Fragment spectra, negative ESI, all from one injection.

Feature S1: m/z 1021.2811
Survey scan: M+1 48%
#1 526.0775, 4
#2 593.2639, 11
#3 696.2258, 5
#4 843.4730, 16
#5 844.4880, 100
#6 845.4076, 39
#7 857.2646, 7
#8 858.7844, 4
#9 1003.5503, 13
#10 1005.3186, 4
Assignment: Ion formula probably C46H53O26-. A better scan would help confirm this. Much of the strong signal is not assigned to this ion. Elutes at 46.5 min. Energy setting: 35.

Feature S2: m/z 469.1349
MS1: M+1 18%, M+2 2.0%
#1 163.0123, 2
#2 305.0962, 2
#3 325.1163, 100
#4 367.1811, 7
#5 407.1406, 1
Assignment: Ion formula probably C21H25O12-. A better scan would help confirm this. Elutes at 46.7 min. Energy setting: 35.

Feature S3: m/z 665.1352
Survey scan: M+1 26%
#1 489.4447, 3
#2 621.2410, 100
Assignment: Ion formula probably C29H29O18-. A better scan would help confirm this. Much of the strong signal is not assigned to this ion. Elutes at 46.8 min. Energy setting: 35.

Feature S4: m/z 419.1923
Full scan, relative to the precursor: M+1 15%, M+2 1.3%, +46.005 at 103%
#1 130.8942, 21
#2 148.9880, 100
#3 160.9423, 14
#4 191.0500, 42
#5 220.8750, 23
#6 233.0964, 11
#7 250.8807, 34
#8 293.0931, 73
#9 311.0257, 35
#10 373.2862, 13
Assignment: Ion formula probably C19H31O10-. This ion alone may not settle the call. Much of the strong signal is not assigned to this ion. Elutes at 47.4 min. Energy setting: 35.

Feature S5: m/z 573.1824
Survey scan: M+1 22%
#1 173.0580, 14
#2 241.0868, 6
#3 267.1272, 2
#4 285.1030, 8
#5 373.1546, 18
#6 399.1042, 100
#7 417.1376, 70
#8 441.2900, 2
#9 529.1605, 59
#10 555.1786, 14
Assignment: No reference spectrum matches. Formula: undetermined. Elutes at 47.6 min. Energy setting: 35.

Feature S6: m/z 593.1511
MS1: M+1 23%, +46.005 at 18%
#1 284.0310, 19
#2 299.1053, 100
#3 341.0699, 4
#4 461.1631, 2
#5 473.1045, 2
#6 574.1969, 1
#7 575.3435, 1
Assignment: Ion formula probably C27H29O15-. A better scan would help confirm this. Elutes at 47.7 min. Energy setting: 35.

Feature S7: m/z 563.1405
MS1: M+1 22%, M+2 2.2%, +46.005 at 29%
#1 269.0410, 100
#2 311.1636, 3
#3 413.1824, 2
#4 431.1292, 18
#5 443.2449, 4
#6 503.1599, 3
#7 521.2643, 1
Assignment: Ion formula probably C26H27O14-. This ion alone may not settle the call. Elutes at 47.7 min. Energy setting: 35.

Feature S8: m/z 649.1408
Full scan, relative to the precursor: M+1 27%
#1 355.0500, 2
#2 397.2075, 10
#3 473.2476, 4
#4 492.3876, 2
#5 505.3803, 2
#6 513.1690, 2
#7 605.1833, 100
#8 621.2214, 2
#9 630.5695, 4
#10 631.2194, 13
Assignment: Ion formula probably C29H29O17-. This ion alone may not settle the call. Much of the strong signal is not assigned to this ion. Elutes at 47.9 min. Energy setting: 35.

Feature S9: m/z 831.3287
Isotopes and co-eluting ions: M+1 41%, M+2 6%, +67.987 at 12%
#1 371.0845, 43 <C12H19O13->
#2 463.3201, 10 <C31H43O3->
#3 485.2286, 11
#4 505.2054, 14
#5 523.3975, 10
#6 625.4202, 11
#7 655.2983, 16 <C32H47O14->
#8 669.1780, 73
#9 787.3368, 100 <C37H55O18- (CO2 lost)>
#10 813.2228, 12
Assignment: Ion formula probably C38H55O20-. (p = 0.88). Elutes at 48.0 min. Energy setting: 35.

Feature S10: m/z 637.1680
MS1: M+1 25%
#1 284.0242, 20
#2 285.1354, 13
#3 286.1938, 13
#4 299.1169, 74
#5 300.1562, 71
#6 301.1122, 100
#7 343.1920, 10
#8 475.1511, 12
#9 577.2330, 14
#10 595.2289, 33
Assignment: Ion formula probably C29H31O16-. What was isolated is the M+2 isotope of that ion. Elutes at 49.2 min. Energy setting: 35.

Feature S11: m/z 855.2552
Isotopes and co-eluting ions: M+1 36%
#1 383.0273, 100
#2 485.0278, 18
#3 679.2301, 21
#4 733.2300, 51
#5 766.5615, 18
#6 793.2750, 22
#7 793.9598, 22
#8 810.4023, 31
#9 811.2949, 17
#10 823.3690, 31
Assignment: Ion formula probably C38H47O22-. Much of the strong signal is not assigned to this ion. Elutes at 49.4 min. Energy setting: 35.

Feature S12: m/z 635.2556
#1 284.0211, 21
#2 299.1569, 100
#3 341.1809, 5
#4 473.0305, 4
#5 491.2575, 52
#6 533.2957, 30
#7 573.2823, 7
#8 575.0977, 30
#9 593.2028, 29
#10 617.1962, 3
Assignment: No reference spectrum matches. Candidate ion formulas, none certain: C36H38F3N2O3S- (score 0.43, explains 64%). The spectrum may be mixed. Elutes at 50.1 min. Energy setting: 35.

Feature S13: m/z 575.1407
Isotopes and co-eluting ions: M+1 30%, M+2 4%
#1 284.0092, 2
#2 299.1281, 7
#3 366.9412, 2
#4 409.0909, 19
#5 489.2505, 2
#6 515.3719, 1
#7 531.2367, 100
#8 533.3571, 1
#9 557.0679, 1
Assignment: Ion formula probably C27H27O14-. A better scan would help confirm this. Much of the strong signal is not assigned to this ion. Elutes at 50.7 min. Energy setting: 35.

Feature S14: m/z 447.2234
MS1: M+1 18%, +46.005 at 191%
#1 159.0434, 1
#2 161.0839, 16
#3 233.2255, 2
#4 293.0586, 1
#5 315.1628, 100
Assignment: Ion formula probably C21H35O10-. A better scan would help confirm this. Elutes at 50.9 min. Energy setting: 35.

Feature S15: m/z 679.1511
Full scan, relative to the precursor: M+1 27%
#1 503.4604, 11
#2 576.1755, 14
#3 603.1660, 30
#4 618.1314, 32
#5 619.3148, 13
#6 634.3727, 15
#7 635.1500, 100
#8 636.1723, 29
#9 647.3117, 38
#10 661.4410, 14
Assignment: Ion formula probably C30H31O18-. A better scan would help confirm this. Much of the strong signal is not assigned to this ion. Elutes at 51.0 min. Energy setting: 35.

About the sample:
Listed for the study as a whole: Petroselinum crispum, blank sample
MS platform: LTQ-FT (Thermo Fisher Scientific)
This injection: treatment: greenhouse grown, 15N labeled; cultivar: Paramount; organism: Petroselinum crispum; tissue: shoot
Dataset: LC-MS analysis of parsley
